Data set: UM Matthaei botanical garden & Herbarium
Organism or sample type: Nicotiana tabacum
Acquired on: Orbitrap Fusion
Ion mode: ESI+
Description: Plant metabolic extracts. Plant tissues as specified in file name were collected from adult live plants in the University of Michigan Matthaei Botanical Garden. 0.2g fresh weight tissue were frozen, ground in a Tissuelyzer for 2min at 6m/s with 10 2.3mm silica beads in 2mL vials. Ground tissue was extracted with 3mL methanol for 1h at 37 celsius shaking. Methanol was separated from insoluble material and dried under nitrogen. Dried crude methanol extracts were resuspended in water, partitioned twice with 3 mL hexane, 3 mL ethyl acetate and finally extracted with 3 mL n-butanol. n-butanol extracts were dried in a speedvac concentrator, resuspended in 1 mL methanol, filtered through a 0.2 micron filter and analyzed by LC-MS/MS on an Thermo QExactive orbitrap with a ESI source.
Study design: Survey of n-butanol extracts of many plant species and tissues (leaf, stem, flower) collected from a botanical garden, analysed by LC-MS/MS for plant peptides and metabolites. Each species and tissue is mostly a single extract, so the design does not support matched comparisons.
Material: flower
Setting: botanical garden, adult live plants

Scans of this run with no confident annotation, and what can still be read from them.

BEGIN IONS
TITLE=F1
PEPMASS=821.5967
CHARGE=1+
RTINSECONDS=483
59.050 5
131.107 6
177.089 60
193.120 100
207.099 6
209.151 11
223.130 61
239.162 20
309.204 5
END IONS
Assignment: By mass alone: 131.107 C7H15O2+, 59.050 C3H7O+.

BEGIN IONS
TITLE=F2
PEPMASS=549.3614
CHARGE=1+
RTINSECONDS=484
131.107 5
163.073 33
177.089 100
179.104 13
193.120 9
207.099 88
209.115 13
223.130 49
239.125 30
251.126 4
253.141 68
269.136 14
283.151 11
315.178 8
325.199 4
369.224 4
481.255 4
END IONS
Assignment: Tentative formulas, best first: C26H54NaO10+ (92% of fragment height).

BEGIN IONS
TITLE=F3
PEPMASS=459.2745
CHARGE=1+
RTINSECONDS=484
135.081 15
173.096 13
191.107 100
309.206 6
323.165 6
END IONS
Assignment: [M+H]+ of C27H38O6, probably CCCCOCCOCC(O)COc1ccc(C(C)(C)c2ccc(OCC3CO3)cc2)cc1. Class: Benzene and substituted derivatives. Confidence 0.71.
Structure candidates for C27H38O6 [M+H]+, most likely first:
CCCCOCCOCC(O)COc1ccc(C(C)(C)c2ccc(OCC3CO3)cc2)cc1 (71%)
not listed (29%)
Peak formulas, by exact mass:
309.206 = C18H29O4+
191.107 = C12H15O2+
173.096 = C12H13O+
135.081 = C9H11O+

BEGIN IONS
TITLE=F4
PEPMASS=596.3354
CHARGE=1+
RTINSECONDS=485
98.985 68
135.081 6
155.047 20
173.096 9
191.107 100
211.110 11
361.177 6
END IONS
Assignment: Ion C31H51NO8P+, likely [M+NH4]+ of C31H47O8P; structure open. Confidence 0.75.
Peak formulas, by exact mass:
361.177 = C17H30O6P+
211.110 = C8H20O4P+
191.107 = C12H15O2+
173.096 = C12H13O+
155.047 = C4H12O4P+
135.081 = C9H11O+
98.985 = H4O4P+

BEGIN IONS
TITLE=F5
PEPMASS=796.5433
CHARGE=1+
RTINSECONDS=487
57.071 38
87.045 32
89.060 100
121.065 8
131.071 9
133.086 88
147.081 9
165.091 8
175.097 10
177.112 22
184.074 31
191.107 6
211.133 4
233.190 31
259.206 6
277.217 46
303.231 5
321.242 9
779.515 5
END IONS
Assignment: By mass alone: 133.086 C6H13O3+, 131.071 C6H11O3+, 121.065 C8H9O+, 89.060 C4H9O2+, 87.045 C4H7O2+, 57.071 C4H9+.

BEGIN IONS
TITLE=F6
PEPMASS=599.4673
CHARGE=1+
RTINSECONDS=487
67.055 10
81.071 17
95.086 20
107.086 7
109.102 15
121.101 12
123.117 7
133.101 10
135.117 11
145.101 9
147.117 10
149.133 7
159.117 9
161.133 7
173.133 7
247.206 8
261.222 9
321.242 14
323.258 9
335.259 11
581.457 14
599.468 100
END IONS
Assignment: Tentative composition C38H63O5+.
Peak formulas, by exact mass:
599.468 = C38H63O5+ precursor
581.457 = C38H61O4+
335.259 = C21H35O3+
323.258 = C20H35O3+
321.242 = C20H33O3+
261.222 = C18H29O+
247.206 = C17H27O+
173.133 = C13H17+
161.133 = C12H17+
159.117 = C12H15+
149.133 = C11H17+
147.117 = C11H15+
145.101 = C11H13+
135.117 = C10H15+
133.101 = C10H13+
123.117 = C9H15+
121.101 = C9H13+
109.102 = C8H13+
107.086 = C8H11+
95.086 = C7H11+
81.071 = C6H9+
67.055 = C5H7+

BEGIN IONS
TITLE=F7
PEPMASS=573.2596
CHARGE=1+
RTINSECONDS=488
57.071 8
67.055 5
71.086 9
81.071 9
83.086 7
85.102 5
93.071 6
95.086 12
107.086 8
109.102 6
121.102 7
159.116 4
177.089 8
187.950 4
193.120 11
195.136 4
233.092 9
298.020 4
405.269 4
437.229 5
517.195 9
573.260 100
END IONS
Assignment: Ion C29H43NaO8P+, likely [M+Na]+ of C29H43O8P; structure open. Another ion of the same compound would help confirm this. Confidence 0.85.
Peak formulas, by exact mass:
573.260 = C29H43NaO8P+ precursor
517.195 = C25H35NaO8P+
233.092 = C8H19NaO4P+
195.136 = C10H20NaO2+
193.120 = C10H18NaO2+
177.089 = C9H14NaO2+
159.116 = C12H15+
121.102 = C9H13+
109.102 = C8H13+
107.086 = C8H11+
95.086 = C7H11+
93.071 = C7H9+
85.102 = C6H13+
83.086 = C6H11+
81.071 = C6H9+
71.086 = C5H11+
67.055 = C5H7+
57.071 = C4H9+

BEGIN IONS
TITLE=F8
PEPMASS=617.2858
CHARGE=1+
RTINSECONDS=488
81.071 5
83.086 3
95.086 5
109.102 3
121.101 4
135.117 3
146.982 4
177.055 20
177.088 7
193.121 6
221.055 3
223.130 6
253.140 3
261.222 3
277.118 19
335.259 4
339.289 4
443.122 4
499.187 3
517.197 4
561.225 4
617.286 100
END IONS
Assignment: Losses from the precursor: C4H8 to 561.225. By mass alone: 135.117 C10H15+, 121.101 C9H13+, 109.102 C8H13+, 95.086 C7H11+, 83.086 C6H11+, 81.071 C6H9+.

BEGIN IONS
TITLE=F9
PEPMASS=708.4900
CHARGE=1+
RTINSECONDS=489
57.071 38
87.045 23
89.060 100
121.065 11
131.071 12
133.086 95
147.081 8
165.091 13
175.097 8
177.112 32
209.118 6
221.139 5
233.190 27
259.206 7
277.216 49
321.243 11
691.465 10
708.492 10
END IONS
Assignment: [M+NH4]+ of C36H66O12; best candidate, uncertain: Octoxynol-11, CC(C)(C)CC(C)(C)c1ccc(OCCOCCOCCOCCOCCOCCOCCOCCOCCOCCOCCO)cc1. Confidence 0.64.
Structure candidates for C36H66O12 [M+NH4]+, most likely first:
Octoxynol-11, CC(C)(C)CC(C)(C)c1ccc(OCCOCCOCCOCCOCCOCCOCCOCCOCCOCCOCCO)cc1 (64%)
CCCCCCCCc1ccc(OCCOCCOCCOCCOCCOCCOCCOCCOCCOCCOCCO)cc1 (3%)
not listed (33%)
Peak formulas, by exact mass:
708.492 = C36H70NO12+ precursor
691.465 = C36H67O12+
321.243 = C20H33O3+
277.216 = C18H29O2+
259.206 = C18H27O+
233.190 = C16H25O+
221.139 = C10H21O5+
209.118 = C12H17O3+
177.112 = C8H17O4+
175.097 = C8H15O4+
165.091 = C10H13O2+
147.081 = C10H11O+
133.086 = C6H13O3+
131.071 = C6H11O3+
121.065 = C8H9O+
89.060 = C4H9O2+
87.045 = C4H7O2+
57.071 = C4H9+

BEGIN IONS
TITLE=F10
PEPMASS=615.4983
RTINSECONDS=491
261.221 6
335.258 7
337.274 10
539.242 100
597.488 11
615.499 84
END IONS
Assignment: Tentative composition C39H67O5+. A better scan would help confirm this. Some main peaks are unassigned, so the spectrum may be mixed.

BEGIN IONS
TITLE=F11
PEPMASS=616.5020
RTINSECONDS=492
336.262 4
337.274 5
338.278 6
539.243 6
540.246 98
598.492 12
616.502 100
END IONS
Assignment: Tentative composition C39H67O5+. What was isolated is the M+1 isotope of that ion.

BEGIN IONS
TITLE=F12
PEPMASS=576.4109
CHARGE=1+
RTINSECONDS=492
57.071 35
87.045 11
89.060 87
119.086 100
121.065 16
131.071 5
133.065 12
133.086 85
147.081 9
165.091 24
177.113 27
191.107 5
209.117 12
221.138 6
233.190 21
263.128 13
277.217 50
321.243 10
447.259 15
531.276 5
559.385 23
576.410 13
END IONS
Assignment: [M+NH4]+ of C30H54O9; best candidate, uncertain: Anapoe-X-114, CC(C)(C)CC(C)(C)c1ccc(OCCOCCOCCOCCOCCOCCOCCOCCO)cc1. Confidence 0.52.
Structure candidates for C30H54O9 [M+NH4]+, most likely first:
Anapoe-X-114, CC(C)(C)CC(C)(C)c1ccc(OCCOCCOCCOCCOCCOCCOCCOCCO)cc1 (52%)
CCCCCCCCc1ccc(OCCOCCOCCOCCOCCOCCOCCOCCO)cc1 (11%)
not listed (37%)
Peak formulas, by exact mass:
576.410 = C30H58NO9+ precursor
559.385 = C30H55O9+
447.259 = C22H39O9+
277.217 = C18H29O2+
263.128 = C15H19O4+
233.190 = C16H25O+
221.138 = C10H21O5+
209.117 = C12H17O3+
191.107 = C12H15O2+
177.113 = C8H17O4+
165.091 = C10H13O2+
147.081 = C10H11O+
133.086 = C6H13O3+
133.065 = C9H9O+
131.071 = C6H11O3+
121.065 = C8H9O+
119.086 = C9H11+
89.060 = C4H9O2+
87.045 = C4H7O2+
57.071 = C4H9+

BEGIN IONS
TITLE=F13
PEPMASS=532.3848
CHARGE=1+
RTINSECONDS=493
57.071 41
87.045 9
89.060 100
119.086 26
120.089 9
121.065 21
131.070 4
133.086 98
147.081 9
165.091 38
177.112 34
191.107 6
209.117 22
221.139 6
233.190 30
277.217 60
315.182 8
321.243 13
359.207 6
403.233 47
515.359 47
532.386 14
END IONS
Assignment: [M+NH4]+ of C28H50O8, probably CC(C)(C)CC(C)(C)c1ccc(OCCOCCOCCOCCOCCOCCOCCO)cc1. Confidence 0.79.
Structure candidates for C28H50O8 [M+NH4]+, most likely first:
CC(C)(C)CC(C)(C)c1ccc(OCCOCCOCCOCCOCCOCCOCCO)cc1 (79%)
not listed (21%)
Peak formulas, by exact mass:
532.386 = C28H54NO8+ precursor
515.359 = C28H51O8+
403.233 = C20H35O8+
359.207 = C18H31O7+
315.182 = C16H27O6+
277.217 = C18H29O2+
233.190 = C16H25O+
209.117 = C12H17O3+
191.107 = C12H15O2+
165.091 = C10H13O2+
147.081 = C10H11O+
131.070 = C6H11O3+
121.065 = C8H9O+
119.086 = C9H11+
87.045 = C4H7O2+
57.071 = C4H9+

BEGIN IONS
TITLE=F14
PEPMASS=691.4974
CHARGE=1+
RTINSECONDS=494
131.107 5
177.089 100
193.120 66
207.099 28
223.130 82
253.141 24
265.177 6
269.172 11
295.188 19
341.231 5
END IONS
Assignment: By mass alone: 131.107 C7H15O2+.

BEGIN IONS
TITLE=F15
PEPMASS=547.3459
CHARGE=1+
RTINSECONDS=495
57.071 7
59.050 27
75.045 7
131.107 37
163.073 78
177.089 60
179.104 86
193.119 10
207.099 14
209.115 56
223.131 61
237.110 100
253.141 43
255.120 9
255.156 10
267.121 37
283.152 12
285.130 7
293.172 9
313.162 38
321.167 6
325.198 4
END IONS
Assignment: By mass alone: 131.107 C7H15O2+, 75.045 C3H7O2+, 59.050 C3H7O+.

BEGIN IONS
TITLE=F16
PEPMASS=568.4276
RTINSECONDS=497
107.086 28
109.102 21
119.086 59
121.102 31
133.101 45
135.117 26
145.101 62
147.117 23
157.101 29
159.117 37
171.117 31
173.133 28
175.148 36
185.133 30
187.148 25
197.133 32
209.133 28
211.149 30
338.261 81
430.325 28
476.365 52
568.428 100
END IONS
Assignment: By mass alone: 173.133 C13H17+, 171.117 C13H15+, 159.117 C12H15+, 157.101 C12H13+, 147.117 C11H15+, 145.101 C11H13+, 135.117 C10H15+, 133.101 C10H13+, 121.102 C9H13+, 119.086 C9H11+, 109.102 C8H13+, 107.086 C8H11+. Tentative formulas, best first: C38H54N3O+ (100% of fragment height).

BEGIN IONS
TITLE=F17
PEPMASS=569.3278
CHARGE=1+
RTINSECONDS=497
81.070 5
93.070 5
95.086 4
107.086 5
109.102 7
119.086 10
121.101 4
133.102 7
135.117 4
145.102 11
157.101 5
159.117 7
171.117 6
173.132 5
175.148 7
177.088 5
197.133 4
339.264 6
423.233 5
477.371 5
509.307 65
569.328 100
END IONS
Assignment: Losses from the precursor: C2H4O2 to 509.307. By mass alone: 173.132 C13H17+, 171.117 C13H15+, 159.117 C12H15+, 157.101 C12H13+, 145.102 C11H13+, 135.117 C10H15+, 133.102 C10H13+, 121.101 C9H13+, 119.086 C9H11+, 109.102 C8H13+, 107.086 C8H11+, 95.086 C7H11+, 93.070 C7H9+, 81.070 C6H9+.

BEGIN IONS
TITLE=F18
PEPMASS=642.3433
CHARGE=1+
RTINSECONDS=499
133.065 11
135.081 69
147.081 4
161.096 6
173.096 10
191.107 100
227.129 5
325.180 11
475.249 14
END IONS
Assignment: [M+NH4]+ of C39H44O7, probably CC(C)(c1ccc(OCC(O)COc2ccc(C(C)(C)c3ccc(OCC4CO4)cc3)cc2)cc1)c1ccc(OCC2CO2)cc1. Class: Benzene and substituted derivatives. Confidence 0.70.
Structure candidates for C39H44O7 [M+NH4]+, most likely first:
CC(C)(c1ccc(OCC(O)COc2ccc(C(C)(C)c3ccc(OCC4CO4)cc3)cc2)cc1)c1ccc(OCC2CO2)cc1 (70%)
not listed (30%)
Peak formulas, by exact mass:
475.249 = C30H35O5+
325.180 = C21H25O3+
227.129 = C12H19O4+
191.107 = C12H15O2+
173.096 = C12H13O+
161.096 = C11H13O+
147.081 = C10H11O+
135.081 = C9H11O+
133.065 = C9H9O+

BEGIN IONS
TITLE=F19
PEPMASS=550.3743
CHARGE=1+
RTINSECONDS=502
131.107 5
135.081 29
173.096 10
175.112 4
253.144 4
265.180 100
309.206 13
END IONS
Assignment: [M+NH4]+ of C31H48O7; best candidate, uncertain: CCCCOCCOCC(O)COc1ccc(C(C)(C)c2ccc(OCC(O)COCCCC)cc2)cc1. Confidence 0.65.
Structure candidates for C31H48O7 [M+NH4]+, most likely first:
CCCCOCCOCC(O)COc1ccc(C(C)(C)c2ccc(OCC(O)COCCCC)cc2)cc1 (65%)
CC(C)COCCOCC(O)COc1ccc(C(C)(C)c2ccc(OCC(O)COCC(C)C)cc2)cc1 (in silico) (3%)
not listed (32%)
Peak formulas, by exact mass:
309.206 = C18H29O4+
265.180 = C16H25O3+
253.144 = C14H21O4+
175.112 = C12H15O+
173.096 = C12H13O+
135.081 = C9H11O+
131.107 = C7H15O2+

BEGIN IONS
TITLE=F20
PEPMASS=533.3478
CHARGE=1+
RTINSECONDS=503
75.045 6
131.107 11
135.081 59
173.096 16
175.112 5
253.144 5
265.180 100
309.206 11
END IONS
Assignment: [M+H]+ of C31H48O7, probably CCCCOCCOCC(O)COc1ccc(C(C)(C)c2ccc(OCC(O)COCCCC)cc2)cc1. Confidence 0.74.
Structure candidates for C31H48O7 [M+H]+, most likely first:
CCCCOCCOCC(O)COc1ccc(C(C)(C)c2ccc(OCC(O)COCCCC)cc2)cc1 (74%)
not listed (26%)
Peak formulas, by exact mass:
309.206 = C18H29O4+
265.180 = C16H25O3+
253.144 = C14H21O4+
175.112 = C12H15O+
173.096 = C12H13O+
135.081 = C9H11O+
131.107 = C7H15O2+
75.045 = C3H7O2+

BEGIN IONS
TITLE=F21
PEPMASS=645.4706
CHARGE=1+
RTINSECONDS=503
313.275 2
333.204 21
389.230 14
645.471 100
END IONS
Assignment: Tentative composition C37H66NaO7+. Confidence 0.56.
Peak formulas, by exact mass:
645.471 = C37H66NaO7+ precursor
389.230 = C21H34NaO5+
333.204 = C18H30NaO4+
313.275 = C19H37O3+

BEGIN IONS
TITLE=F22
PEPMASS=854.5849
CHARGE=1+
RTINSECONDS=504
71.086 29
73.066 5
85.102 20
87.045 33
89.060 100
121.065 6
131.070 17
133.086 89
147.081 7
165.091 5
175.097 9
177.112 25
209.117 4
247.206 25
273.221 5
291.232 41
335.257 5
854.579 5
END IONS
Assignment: Tentatively CCCCCCCCCc1ccc(OCCOCCOCCOCCOCCOCCOCCOCCOCCOCCOCCOCCOCCOCCO)cc1 or a related isomer (C43H80O15, [M+NH4]+). Class: Phenol ethers. Confidence 0.52.
Structure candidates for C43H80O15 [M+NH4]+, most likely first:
CCCCCCCCCc1ccc(OCCOCCOCCOCCOCCOCCOCCOCCOCCOCCOCCOCCOCCOCCO)cc1 (33%)
CCC(C)CCC(CC)c1ccc(OCCOCCOCCOCCOCCOCCOCCOCCOCCOCCOCCOCCOCCOCCO)cc1 (6%)
CCCCCCC(C)(C)c1ccc(OCCOCCOCCOCCOCCOCCOCCOCCOCCOCCOCCOCCOCCOCCO)cc1 (4%)
not listed (57%)
Peak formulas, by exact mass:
854.579 = C43H84NO15+ precursor
291.232 = C19H31O2+
273.221 = C19H29O+
247.206 = C17H27O+
209.117 = C12H17O3+
177.112 = C8H17O4+
175.097 = C8H15O4+
165.091 = C10H13O2+
147.081 = C10H11O+
133.086 = C6H13O3+
131.070 = C6H11O3+
121.065 = C8H9O+
89.060 = C4H9O2+
87.045 = C4H7O2+
85.102 = C6H13+
73.066 = C4H9O+
71.086 = C5H11+
